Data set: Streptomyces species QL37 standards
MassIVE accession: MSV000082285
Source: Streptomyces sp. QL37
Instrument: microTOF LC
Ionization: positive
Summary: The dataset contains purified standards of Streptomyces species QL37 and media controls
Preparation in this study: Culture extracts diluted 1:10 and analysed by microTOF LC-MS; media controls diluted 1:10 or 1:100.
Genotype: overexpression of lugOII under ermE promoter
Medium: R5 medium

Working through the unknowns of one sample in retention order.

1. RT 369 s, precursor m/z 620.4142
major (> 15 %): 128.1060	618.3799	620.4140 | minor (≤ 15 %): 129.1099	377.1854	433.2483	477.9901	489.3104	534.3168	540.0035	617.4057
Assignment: Tentative formulas, best first: C42H54NO3+ 0.16.

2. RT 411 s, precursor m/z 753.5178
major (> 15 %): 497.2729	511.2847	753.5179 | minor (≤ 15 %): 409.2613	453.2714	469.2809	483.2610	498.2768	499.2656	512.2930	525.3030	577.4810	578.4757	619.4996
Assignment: Losses from the precursor: C6H8O6 to 577.4810. Tentative formulas, best first: C41H74N2O8P+ 0.10.

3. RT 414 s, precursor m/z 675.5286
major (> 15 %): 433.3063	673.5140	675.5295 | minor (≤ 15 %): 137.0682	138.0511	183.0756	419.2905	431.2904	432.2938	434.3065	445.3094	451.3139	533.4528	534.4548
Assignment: Tentative formulas, best first: C40H71N2O6+ 0.09.
